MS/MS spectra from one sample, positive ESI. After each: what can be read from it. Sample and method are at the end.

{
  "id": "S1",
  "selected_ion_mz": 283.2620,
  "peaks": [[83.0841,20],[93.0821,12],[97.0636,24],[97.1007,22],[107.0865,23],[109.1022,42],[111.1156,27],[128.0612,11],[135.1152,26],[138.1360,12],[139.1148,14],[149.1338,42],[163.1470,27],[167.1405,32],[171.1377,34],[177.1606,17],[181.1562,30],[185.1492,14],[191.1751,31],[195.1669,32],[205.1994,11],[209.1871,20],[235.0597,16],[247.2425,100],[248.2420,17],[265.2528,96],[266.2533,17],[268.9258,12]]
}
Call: The ion is C18H35O2+. A better scan would help confirm this. RT 5.5 min.

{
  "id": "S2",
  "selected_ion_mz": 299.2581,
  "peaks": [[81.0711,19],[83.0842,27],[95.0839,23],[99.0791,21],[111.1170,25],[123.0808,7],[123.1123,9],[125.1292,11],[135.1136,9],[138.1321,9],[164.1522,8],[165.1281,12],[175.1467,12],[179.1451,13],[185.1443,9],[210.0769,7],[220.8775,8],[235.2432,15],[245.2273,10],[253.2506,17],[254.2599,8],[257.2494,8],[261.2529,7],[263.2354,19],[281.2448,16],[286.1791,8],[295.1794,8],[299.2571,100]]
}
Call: The ion is C18H35O3+. RT 5.5 min.

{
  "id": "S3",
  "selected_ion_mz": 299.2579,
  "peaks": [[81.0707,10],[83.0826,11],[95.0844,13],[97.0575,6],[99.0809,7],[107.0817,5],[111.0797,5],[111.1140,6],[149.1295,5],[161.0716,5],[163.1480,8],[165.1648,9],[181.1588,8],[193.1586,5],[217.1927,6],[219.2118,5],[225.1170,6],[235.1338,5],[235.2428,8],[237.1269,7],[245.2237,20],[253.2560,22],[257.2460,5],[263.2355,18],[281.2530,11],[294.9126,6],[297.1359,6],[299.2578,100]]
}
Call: The ion is C18H35O3+. A better scan would help confirm this. RT 5.5 min.

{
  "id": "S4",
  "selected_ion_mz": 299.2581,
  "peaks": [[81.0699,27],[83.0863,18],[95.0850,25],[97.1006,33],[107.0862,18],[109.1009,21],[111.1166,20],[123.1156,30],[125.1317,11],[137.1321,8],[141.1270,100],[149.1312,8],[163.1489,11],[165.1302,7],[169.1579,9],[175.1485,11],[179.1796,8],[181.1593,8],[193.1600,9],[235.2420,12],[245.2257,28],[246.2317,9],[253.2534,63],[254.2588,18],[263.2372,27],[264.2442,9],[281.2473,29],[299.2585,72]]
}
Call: Likely formula C18H34O3 ([M+H]+, ion C18H35O3+). Likely class: Fatty Acyls. Estimated probability 0.88. RT 5.7 min.
Chance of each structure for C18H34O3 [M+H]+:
  10-Oxooctadecanoic acid, CCCCCCCCC(=O)CCCCCCCCC(=O)O, p=26%
  FA 18:1+1O, CCCCCCCCC1OC1CCCCCCCC(=O)O, p=5%
  other, p=69%
Peaks:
  81.0699 C6H9+
  95.0850 C7H11+
  97.1006 C7H13+
  107.0862 C8H11+ loss of C10H24O3
  109.1009 C8H13+ loss of C10H22O3
  111.1166 C8H15+ loss of C10H20O3
  123.1156 C9H15+ loss of C9H20O3
  125.1317 C9H17+ loss of C9H18O3
  137.1321 C10H17+ loss of C8H18O3
  141.1270 C9H17O+ loss of C9H18O2
  149.1312 C11H17+ loss of C7H18O3
  169.1579 C11H21O+ loss of C7H14O2
  179.1796 C13H23+ loss of C5H12O3
  235.2420 C17H31+ loss of CH2O2 + H2O
  245.2257 C18H29+ loss of 3 H2O
  263.2372 C18H31O+ loss of 2 H2O
  281.2473 C18H33O2+ loss of H2O
  299.2585 precursor

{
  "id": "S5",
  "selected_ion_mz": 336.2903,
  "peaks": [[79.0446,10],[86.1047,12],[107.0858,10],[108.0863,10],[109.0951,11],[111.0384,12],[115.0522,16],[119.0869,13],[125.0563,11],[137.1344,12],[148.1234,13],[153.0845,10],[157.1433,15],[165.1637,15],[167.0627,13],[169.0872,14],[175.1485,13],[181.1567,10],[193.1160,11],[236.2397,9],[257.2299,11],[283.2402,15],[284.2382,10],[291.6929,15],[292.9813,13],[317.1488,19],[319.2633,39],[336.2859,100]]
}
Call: Losses from the precursor: NH3 to 319.2633. By mass alone: 165.1637 C12H21+, 107.0858 C8H11+. Formula: undetermined. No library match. RT 5.8 min.

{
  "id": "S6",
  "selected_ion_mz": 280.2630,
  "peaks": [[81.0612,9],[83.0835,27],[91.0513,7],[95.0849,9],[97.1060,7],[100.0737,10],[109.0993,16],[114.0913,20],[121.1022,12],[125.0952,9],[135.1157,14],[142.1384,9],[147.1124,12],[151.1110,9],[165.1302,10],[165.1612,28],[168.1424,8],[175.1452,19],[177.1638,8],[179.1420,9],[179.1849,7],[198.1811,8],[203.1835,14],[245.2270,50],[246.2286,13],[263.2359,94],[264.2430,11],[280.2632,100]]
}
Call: A weak lead: FA 18:2 amide, C18H33NO, [M+H]+. Estimated probability 0.61. RT 5.8 min.
Peaks:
  95.0849 C7H11+ loss of C11H23NO
  114.0913 C6H12NO+ loss of C12H22
  125.0952 C8H13O+ loss of C10H21N
  135.1157 C10H15+ loss of C8H19NO
  151.1110 C10H15O+ loss of C8H19N
  177.1638 C13H21+ loss of C5H13NO
  179.1420 C12H19O+ loss of C6H15N
  245.2270 C18H29+ loss of H2O + NH3
  263.2359 C18H31O+ loss of NH3
  280.2632 precursor

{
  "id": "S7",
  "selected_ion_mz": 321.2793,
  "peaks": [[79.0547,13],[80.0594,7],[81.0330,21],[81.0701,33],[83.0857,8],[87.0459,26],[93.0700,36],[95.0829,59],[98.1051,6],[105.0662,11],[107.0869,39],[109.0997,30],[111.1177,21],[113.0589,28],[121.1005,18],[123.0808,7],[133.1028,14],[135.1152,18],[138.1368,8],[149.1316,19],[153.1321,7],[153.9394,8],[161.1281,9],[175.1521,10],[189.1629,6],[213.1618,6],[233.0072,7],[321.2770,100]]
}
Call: The ion is C21H37O2+. RT 5.9 min.

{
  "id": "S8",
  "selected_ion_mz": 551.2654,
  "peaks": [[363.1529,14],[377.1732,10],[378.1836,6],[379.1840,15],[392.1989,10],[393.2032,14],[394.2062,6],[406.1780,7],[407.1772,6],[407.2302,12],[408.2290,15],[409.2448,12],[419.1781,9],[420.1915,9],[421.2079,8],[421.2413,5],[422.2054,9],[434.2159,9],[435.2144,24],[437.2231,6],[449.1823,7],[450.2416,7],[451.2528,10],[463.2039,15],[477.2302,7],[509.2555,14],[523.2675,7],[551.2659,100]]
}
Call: Losses from the precursor: CO to 523.2675, C2H2O to 509.2555. Formula: undetermined. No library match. RT 6.0 min.

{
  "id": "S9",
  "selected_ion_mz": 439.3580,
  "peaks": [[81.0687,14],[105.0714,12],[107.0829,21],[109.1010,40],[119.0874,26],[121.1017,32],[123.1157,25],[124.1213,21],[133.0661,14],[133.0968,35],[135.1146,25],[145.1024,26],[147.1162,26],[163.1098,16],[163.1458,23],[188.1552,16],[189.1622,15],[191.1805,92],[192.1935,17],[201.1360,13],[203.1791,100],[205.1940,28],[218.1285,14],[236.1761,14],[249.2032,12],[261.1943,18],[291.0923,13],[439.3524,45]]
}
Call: The ion is C30H47O2+. RT 6.2 min.

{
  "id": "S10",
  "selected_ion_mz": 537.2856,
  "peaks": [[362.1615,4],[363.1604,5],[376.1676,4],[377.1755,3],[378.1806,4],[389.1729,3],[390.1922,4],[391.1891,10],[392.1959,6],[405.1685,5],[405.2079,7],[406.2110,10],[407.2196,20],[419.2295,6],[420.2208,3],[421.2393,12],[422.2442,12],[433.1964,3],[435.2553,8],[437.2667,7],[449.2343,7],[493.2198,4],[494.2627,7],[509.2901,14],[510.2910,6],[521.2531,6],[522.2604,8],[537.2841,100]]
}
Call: Ion formula probably C33H37N4O3+. Estimated probability 0.82. RT 6.3 min.
Peaks:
  376.1676 C27H22NO+ loss of C6H15N3O2
  377.1755 C25H21N4+ loss of C8H16O3
  378.1806 C22H24N3O3+ loss of C11H13N
  389.1729 C26H21N4+ loss of C7H16O3
  390.1922 C24H26N2O3+•
  391.1891 C26H23N4+ loss of C7H14O3
  392.1959 C23H26N3O3+ loss of C10H11N
  405.1685 C26H21N4O+ loss of C7H16O2
  406.2110 C24H28N3O3+ loss of C9H9N
  407.2196 C27H27N4+ loss of C6H10O3
  419.2295 C26H31N2O3+ loss of C7H6N2
  420.2208 C29H28N2O+•
  421.2393 C28H29N4+ loss of C5H8O3
  435.2553 C29H31N4+ loss of C4H6O3
  437.2667 C29H33N4+ loss of C4H4O3
  449.2343 C29H29N4O+ loss of C4H8O2
  493.2198 C30H29N4O3+ loss of C3H8
  494.2627 C31H34N4O2+•
  509.2901 C32H37N4O2+ loss of CO
  521.2531 C32H33N4O3+ loss of CH4
  522.2604 C32H34N4O3+•
  537.2841 precursor

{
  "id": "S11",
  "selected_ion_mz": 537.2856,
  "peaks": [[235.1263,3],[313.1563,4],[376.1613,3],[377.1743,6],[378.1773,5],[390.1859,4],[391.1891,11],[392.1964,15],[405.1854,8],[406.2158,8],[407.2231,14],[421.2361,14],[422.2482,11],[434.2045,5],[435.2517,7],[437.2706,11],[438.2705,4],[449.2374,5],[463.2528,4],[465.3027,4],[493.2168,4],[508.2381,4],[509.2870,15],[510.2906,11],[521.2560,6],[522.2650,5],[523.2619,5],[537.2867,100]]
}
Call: Ion formula probably C33H37N4O3+. Estimated probability 0.60. RT 6.4 min.
Peaks:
  377.1743 C25H21N4+ loss of C8H16O3
  390.1859 C28H24NO+ loss of C5H13N3O2
  391.1891 C26H23N4+ loss of C7H14O3
  392.1964 C23H26N3O3+ loss of C10H11N
  405.1854 C29H25O2+ loss of C4H12N4O
  406.2158 C29H28NO+ loss of C4H9N3O2
  407.2231 C27H27N4+ loss of C6H10O3
  421.2361 C28H29N4+ loss of C5H8O3
  422.2482 C30H32NO+ loss of C3H5N3O2
  435.2517 C29H31N4+ loss of C4H6O3
  437.2706 C29H33N4+ loss of C4H4O3
  509.2870 C32H37N4O2+ loss of CO
  521.2560 C32H33N4O3+ loss of CH4
  537.2867 precursor

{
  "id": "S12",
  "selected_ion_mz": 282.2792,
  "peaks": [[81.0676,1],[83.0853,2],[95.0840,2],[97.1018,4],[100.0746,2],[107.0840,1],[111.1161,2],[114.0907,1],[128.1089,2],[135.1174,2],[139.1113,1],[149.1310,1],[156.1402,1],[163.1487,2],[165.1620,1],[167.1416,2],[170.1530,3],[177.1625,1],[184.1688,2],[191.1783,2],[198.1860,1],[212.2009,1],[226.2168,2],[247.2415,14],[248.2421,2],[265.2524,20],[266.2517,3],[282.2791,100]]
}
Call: A weak lead: FA 18:1 amide, C18H35NO, [M+H]+. Estimated probability 0.57. RT 6.4 min.
Peaks:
  83.0853 C6H11+ loss of C12H25NO
  97.1018 C7H13+ loss of C11H23NO
  100.0746 C5H10NO+ loss of C13H26
  111.1161 C8H15+ loss of C10H21NO
  114.0907 C6H12NO+ loss of C12H24
  139.1113 C9H15O+ loss of C9H21N
  149.1310 C11H17+ loss of C7H19NO
  167.1416 C11H19O+ loss of C7H17N
  170.1530 C10H20NO+ loss of C8H16
  184.1688 C11H22NO+ loss of C7H14
  212.2009 C13H26NO+ loss of C5H10
  226.2168 C14H28NO+ loss of C4H8
  247.2415 C18H31+ loss of H2O + NH3
  265.2524 C18H33O+ loss of NH3
  282.2791 precursor

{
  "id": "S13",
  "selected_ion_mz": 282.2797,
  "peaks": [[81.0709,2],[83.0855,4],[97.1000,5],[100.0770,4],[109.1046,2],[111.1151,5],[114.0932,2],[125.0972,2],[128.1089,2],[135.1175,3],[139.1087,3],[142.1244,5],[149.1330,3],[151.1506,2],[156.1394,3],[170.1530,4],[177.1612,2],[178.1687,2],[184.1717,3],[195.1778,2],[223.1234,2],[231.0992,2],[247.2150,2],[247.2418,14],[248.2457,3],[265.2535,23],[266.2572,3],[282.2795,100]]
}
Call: The ion is C18H36NO+. A better scan would help confirm this. RT 6.4 min.

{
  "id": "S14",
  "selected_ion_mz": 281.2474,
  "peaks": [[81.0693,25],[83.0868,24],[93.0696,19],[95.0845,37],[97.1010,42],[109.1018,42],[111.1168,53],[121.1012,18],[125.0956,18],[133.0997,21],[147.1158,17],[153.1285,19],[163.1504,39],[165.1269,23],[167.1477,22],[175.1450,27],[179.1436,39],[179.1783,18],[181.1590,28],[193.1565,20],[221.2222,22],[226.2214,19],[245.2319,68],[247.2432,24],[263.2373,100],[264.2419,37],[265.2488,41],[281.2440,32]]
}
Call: The ion is C18H33O2+. A better scan would help confirm this. RT 6.4 min.

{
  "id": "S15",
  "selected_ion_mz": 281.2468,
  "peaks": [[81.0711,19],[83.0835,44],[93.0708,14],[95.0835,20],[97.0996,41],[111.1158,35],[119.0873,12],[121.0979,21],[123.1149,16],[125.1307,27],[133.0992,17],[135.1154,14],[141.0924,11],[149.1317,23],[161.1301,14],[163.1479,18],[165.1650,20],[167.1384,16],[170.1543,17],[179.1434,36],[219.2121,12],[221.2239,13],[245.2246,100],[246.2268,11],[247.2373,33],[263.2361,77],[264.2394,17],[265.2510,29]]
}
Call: The ion is C18H33O2+. A better scan would help confirm this. RT 6.5 min.

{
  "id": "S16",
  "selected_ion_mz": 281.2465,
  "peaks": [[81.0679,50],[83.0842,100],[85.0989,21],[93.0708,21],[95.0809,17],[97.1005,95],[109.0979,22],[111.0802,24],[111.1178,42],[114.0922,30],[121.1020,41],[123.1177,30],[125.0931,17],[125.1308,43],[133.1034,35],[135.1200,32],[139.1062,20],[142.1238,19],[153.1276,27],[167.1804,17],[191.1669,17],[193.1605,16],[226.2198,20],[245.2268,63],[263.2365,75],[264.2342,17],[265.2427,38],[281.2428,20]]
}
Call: The ion is C18H33O2+. A better scan would help confirm this. Much of the strong signal is not assigned to this ion. RT 6.5 min.

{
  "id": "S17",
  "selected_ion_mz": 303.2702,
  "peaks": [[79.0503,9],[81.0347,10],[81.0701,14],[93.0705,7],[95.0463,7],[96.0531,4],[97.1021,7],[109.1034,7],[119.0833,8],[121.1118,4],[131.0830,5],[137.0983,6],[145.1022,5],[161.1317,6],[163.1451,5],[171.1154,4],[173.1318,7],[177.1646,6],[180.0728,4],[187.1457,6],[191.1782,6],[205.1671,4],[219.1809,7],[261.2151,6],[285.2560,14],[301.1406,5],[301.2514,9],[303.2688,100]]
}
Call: By mass alone: 93.0705 C7H9+, 81.0701 C6H9+. Formula: undetermined. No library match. RT 6.5 min.

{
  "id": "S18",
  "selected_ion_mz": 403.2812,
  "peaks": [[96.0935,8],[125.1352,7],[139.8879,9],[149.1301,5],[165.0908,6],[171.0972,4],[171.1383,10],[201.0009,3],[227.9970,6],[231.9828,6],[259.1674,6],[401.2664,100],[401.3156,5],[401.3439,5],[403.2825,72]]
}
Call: Ion formula probably C23H40NaO4+. A better scan would help confirm this. RT 6.5 min.

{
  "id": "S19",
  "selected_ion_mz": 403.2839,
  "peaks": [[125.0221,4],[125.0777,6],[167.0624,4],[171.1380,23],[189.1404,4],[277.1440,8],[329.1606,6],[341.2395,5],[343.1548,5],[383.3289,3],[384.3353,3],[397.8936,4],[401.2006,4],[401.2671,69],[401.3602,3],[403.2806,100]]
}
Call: Ion formula probably C23H40NaO4+. A better scan would help confirm this. RT 6.5 min.

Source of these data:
Organism or sample type: Homo sapiens
MS platform: maXis
Method: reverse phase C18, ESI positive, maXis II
Clinical group: healthy
Extract: methanol-water (1:1)
Material: feces
Dataset: twin study
Tags: fecal, NAFLD, twins
